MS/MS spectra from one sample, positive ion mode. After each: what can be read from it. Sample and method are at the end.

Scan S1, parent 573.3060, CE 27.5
m/z 573.3052 y 999 label C32H45O9+ (precursor) | m/z 81.0342 y 680 label C5H5O+ | m/z 271.1331 y 314 label C17H19O3+ | m/z 105.0704 y 247 label C8H9+ | m/z 91.0549 y 246 label C7H7+ | m/z 79.0549 y 240 label C6H7+ | m/z 81.0706 y 240 label C6H9+ | m/z 289.1438 y 240 label C17H21O4+ | m/z 161.0599 y 236 label C10H9O2+ | m/z 67.0551 y 226 label C5H7+
Ion formula probably C32H45O9+. Estimated probability 0.78.

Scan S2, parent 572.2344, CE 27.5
m/z 120.0812 y 999 label C8H10N+ | m/z 166.0865 y 461 label C9H12NO2+ | m/z 103.0547 y 70 label C8H7+ | m/z 131.0493 y 35 | m/z 177.0549 y 35 | m/z 197.0812 y 35 | m/z 149.0602 y 34 | m/z 209.0813 y 32 | m/z 153.0183 y 23 | m/z 107.0496 y 22
Ion formula probably C26H38NO13+. Estimated probability 0.83.

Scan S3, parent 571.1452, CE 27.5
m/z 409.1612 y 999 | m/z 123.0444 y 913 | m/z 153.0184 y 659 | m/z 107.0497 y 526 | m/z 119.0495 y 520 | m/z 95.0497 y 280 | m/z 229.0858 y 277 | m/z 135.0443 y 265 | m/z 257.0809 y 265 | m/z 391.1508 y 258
Low-mass fragments fit 123.0444 C7H7O2+, 107.0497 C7H7O+, 95.0497 C6H7O+.

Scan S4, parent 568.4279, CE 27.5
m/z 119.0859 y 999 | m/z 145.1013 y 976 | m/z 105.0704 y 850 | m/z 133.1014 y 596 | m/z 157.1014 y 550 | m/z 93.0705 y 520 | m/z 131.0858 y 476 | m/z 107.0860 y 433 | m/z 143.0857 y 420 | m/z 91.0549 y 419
Candidate ion formulas, none certain: C36H59NO2P+, score 0.10. Low-mass fragments fit 157.1014 C12H13+, 145.1013 C11H13+, 143.0857 C11H11+, 133.1014 C10H13+, 131.0858 C10H11+, 119.0859 C9H11+, 107.0860 C8H11+, 105.0704 C8H9+, 93.0705 C7H9+, 91.0549 C7H7+. Often a marker: 91.0549 (benzyl or tropylium); isomers are possible.

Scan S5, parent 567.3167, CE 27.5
m/z 67.0551 y 999 label C5H7+ | m/z 567.3163 y 955 label C30H47O10+ (precursor) | m/z 81.0342 y 659 label C5H5O+ | m/z 81.0706 y 565 label C6H9+ | m/z 109.1016 y 525 label C8H13+ | m/z 93.0705 y 326 label C7H9+ | m/z 79.0550 y 298 label C6H7+ | m/z 91.0549 y 250 label C7H7+ | m/z 55.0551 y 245 label C4H7+ | m/z 69.0343 y 167 label C4H5O+
Ion formula probably C30H47O10+. Estimated probability 0.81.

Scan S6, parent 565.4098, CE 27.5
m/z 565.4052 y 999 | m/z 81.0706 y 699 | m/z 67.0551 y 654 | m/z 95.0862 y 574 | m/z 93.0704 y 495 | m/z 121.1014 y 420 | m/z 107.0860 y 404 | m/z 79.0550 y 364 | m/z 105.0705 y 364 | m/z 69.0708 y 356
Low-mass fragments fit 121.1014 C9H13+, 107.0860 C8H11+, 105.0705 C8H9+, 95.0862 C7H11+, 93.0704 C7H9+.

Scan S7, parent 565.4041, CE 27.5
m/z 119.0859 y 999 label C9H11+ | m/z 105.0703 y 895 label C8H9+ | m/z 565.4042 y 674 label C40H53O2+ (precursor) | m/z 109.1016 y 628 label C8H13+ | m/z 121.1015 y 607 label C9H13+ | m/z 157.1013 y 592 label C12H13+ | m/z 145.1013 y 591 label C11H13+ | m/z 133.1012 y 568 label C10H13+ | m/z 95.0862 y 523 label C7H11+ | m/z 93.0704 y 480 label C7H9+
[M+H]+ of C40H52O2; a weak lead is CC(C#CC1=C(C)CC(O)CC1(C)C)=CC=CC(C)=CC=CC=C(C)C=CC=C(C)C#CC1C(C)=CC(O)CC1(C)C or something close to it. Class: Prenol lipids. Estimated probability 0.51.
Ranked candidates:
- violaxanthin, CC(C=CC=C(C)C=CC12OC1(C)CC(O)CC2(C)C)=CC=CC=C(C)C=CC=C(C)C=CC12OC1(C)CC(O)CC2(C)C as [M+H-2H2O]+: 0.05
- CC(C#CC1=C(C)CC(O)CC1(C)C)=CC=CC(C)=CC=CC=C(C)C=CC=C(C)C#CC1C(C)=CC(O)CC1(C)C as [M+H]+: 0.05
- not listed: 0.90

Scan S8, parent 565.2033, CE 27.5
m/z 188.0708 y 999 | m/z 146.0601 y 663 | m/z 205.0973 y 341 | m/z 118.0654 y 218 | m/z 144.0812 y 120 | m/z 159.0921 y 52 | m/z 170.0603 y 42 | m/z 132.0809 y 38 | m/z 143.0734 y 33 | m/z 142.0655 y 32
Candidate ion formulas, none certain: C26H33N2O12+, score 0.53. Assuming C26H33N2O12+: peaks explained: 205.0973 C11H13N2O2+, 188.0708 C11H10NO2+, 170.0603 C11H8NO+, 159.0921 C10H11N2+, 146.0601 C9H8NO+, 144.0812 C10H10N+, 118.0654 C8H8N+.

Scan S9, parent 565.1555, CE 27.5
m/z 287.0551 y 999 label C15H11O6+ | m/z 89.0604 y 70 label C4H9O2+ | m/z 85.0290 y 57 label C4H5O2+ | m/z 153.0183 y 57 label C7H5O4+ | m/z 97.0290 y 34 | m/z 167.0703 y 34 | m/z 121.0287 y 33 | m/z 69.0343 y 27 | m/z 127.0395 y 26 | m/z 145.0495 y 25
[M+H]+ of C26H28O14; a weak lead is CC1OC(OC2C(Oc3c(-c4ccc(O)cc4)oc4cc(O)cc(O)c4c3=O)OCC(O)C2O)C(O)C(O)C1O or something close to it. Class: Flavonoids. Estimated probability 0.52.
Ranked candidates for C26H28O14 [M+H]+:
- CC1OC(OC2C(Oc3c(-c4ccc(O)cc4)oc4cc(O)cc(O)c4c3=O)OCC(O)C2O)C(O)C(O)C1O: 0.07
- Artabotryside B, CC1OC(OC2C(Oc3c(-c4ccc(O)cc4)oc4cc(O)cc(O)c4c3=O)OC(CO)C2O)C(O)C(O)C1O: 0.04
- not listed: 0.89

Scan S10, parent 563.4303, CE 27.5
m/z 67.0551 y 999 label C5H7+ | m/z 81.0706 y 927 label C6H9+ | m/z 93.0705 y 854 label C7H9+ | m/z 79.0550 y 788 label C6H7+ | m/z 91.0548 y 733 label C7H7+ | m/z 545.4240 y 651 | m/z 339.2893 y 581 label C21H39O3+ | m/z 95.0862 y 557 label C7H11+ | m/z 69.0707 y 490 label C5H9+ | m/z 105.0705 y 489 label C8H9+
Ion C34H59O6+, likely [M+H]+ of C34H58O6; structure open. Estimated probability 0.78.

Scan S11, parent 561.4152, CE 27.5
m/z 529.3896 y 999 label C33H53O5+ (CH4O lost) | m/z 81.0706 y 502 label C6H9+ | m/z 67.0551 y 486 label C5H7+ | m/z 79.0550 y 365 label C6H7+ | m/z 93.0705 y 357 label C7H9+ | m/z 91.0549 y 345 label C7H7+ | m/z 105.0704 y 286 label C8H9+ | m/z 95.0861 y 276 label C7H11+ | m/z 131.0859 y 241 label C10H11+ | m/z 107.0860 y 221 label C8H11+
Ion formula probably C34H57O6+. Estimated probability 0.59.

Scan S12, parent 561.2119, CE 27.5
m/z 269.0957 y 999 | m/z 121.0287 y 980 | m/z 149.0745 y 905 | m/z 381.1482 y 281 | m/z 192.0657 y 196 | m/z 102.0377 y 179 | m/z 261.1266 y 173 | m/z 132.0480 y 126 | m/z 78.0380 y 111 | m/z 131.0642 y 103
Losses from the precursor: C6H12O6 to 381.1482.

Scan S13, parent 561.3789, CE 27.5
m/z 67.0551 y 999 label C5H7+ | m/z 81.0705 y 787 label C6H9+ | m/z 561.3792 y 783 label C33H53O7+ (precursor) | m/z 93.0705 y 668 label C7H9+ | m/z 79.0550 y 646 label C6H7+ | m/z 91.0548 y 589 label C7H7+ | m/z 95.0861 y 430 label C7H11+ | m/z 107.0859 y 413 label C8H11+ | m/z 105.0703 y 404 label C8H9+ | m/z 55.0551 y 373 label C4H7+
Ion C33H53O7+, likely [M+H]+ of C33H52O7; structure open. Estimated probability 0.73.

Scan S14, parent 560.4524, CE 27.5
m/z 467.3735 y 999 label C28H51O5+ (C3H11NO2 lost) | m/z 67.0551 y 734 label C5H7+ | m/z 109.1016 y 566 label C8H13+ | m/z 525.4158 y 414 label C31H57O6+ (H2O + NH3 lost) | m/z 57.0708 y 347 label C4H9+ | m/z 313.2736 y 266 label C19H37O3+ | m/z 95.0861 y 252 label C7H11+ | m/z 71.0863 y 231 label C5H11+ | m/z 81.0706 y 231 label C6H9+ | m/z 71.0500 y 226 label C4H7O+
Ion formula probably C31H62NO7+.

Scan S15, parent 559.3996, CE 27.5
m/z 79.0550 y 999 label C6H7+ | m/z 81.0706 y 946 label C6H9+ | m/z 67.0551 y 940 label C5H7+ | m/z 93.0705 y 905 label C7H9+ | m/z 541.3900 y 766 label C34H53O5+ (H2O lost) | m/z 91.0549 y 669 label C7H7+ | m/z 95.0861 y 579 label C7H11+ | m/z 335.2583 y 564 label C21H35O3+ | m/z 105.0703 y 505 label C8H9+ | m/z 147.1170 y 434 label C11H15+
Ion formula probably C34H55O6+. Estimated probability 0.81.

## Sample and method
Source given for the study: Toxicodendron succedaneum
Instrument: Q Exactive
Project: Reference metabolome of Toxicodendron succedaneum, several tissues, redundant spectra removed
